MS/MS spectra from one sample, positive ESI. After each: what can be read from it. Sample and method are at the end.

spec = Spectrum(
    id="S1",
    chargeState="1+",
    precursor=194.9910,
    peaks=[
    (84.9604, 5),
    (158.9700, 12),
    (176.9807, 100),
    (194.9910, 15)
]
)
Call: Reads as inorganic or metal-containing ion. RT 12.2 min.

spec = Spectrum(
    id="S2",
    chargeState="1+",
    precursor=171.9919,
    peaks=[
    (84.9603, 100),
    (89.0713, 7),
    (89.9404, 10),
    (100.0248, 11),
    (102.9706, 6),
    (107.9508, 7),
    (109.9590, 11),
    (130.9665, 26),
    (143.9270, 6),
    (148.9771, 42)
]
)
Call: Reads as inorganic or metal-containing ion. RT 12.3 min.

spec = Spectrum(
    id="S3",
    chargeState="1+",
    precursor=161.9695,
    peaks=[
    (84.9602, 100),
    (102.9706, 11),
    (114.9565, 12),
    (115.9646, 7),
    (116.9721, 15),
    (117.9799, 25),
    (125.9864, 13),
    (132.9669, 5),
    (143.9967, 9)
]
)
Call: Reads as inorganic or metal-containing ion. RT 12.2 min.

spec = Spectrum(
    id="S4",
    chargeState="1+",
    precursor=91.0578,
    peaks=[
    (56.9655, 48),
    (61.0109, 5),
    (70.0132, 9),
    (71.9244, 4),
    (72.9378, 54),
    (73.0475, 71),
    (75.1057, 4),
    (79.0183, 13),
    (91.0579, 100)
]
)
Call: Reads as siloxane background ion. This scan alone may not settle the call. RT 12.3 min.

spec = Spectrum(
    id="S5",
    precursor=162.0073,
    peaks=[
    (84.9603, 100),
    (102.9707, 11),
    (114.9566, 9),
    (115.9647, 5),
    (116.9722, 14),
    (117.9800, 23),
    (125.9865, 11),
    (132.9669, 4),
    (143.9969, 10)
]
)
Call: Reads as inorganic or metal-containing ion. RT 12.3 min.

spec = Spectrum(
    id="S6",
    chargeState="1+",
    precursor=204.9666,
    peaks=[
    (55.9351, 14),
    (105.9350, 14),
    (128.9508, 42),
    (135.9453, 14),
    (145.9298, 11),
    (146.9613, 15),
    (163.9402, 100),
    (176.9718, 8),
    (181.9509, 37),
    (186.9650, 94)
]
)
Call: Reads as inorganic or metal-containing ion. RT 12.3 min.

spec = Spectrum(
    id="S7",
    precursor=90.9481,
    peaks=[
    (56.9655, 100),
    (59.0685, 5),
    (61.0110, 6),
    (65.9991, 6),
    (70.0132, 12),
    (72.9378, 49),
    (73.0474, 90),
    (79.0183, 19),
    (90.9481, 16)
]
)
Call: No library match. No formula scored well. Neutral losses: H2O to 72.9378. RT 12.2 min.

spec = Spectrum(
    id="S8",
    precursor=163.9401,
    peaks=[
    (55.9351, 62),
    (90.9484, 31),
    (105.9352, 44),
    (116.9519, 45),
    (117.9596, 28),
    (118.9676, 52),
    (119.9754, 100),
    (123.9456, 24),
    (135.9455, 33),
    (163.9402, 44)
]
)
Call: Reads as inorganic or metal-containing ion. RT 12.3 min.

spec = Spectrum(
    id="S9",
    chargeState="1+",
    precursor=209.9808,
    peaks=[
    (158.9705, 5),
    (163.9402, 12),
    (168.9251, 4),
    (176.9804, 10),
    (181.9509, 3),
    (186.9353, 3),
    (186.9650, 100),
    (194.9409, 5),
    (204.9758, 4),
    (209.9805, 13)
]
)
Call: Reads as inorganic or metal-containing ion. RT 12.2 min.

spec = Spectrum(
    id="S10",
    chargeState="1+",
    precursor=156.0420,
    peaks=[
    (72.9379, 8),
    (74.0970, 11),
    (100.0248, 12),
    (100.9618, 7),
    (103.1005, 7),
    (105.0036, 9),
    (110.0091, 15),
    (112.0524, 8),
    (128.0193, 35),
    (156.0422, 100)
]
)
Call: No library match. No formula scored well. Neutral losses: CO2 to 112.0524. RT 12.3 min.

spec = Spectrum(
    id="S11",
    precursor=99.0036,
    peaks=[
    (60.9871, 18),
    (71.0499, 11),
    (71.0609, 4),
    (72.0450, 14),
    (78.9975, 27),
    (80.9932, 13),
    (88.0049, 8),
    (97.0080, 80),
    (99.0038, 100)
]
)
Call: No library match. No formula scored well. Neutral losses: H2O to 80.9932, HF to 78.9975. RT 12.4 min.

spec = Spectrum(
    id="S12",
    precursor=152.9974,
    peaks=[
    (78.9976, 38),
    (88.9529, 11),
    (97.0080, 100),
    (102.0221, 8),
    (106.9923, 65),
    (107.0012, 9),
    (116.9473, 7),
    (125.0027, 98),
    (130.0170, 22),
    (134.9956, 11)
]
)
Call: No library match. No formula scored well. Neutral losses: CO to 125.0027, CH2O2 to 106.9923, C2H2O3 to 78.9976. RT 12.3 min.

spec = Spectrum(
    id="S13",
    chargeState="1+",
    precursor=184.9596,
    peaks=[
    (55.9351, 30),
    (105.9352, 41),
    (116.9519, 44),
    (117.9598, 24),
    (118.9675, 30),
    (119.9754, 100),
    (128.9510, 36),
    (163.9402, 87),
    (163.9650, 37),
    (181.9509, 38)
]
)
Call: Reads as inorganic or metal-containing ion. RT 12.2 min.

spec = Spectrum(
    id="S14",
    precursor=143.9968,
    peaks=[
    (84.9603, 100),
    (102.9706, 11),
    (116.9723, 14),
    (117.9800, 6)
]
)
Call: Reads as inorganic or metal-containing ion. RT 12.3 min.

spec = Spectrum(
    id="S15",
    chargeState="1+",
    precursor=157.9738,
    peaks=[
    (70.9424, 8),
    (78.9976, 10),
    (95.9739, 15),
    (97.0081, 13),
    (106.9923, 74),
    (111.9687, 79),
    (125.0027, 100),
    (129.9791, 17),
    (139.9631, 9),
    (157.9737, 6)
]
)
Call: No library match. No formula scored well. Neutral losses: CO to 129.9791, CH2O2 to 111.9687. RT 12.4 min.

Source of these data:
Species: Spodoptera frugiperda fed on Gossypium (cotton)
MS platform: Q Exactive
Preparation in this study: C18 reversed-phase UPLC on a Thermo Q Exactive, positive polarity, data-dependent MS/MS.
Run details: material: larval faeces; method: C18 reversed phase UPLC, positive mode, Q Exactive
Data set: Massive Cotton pos gutcontent faeces
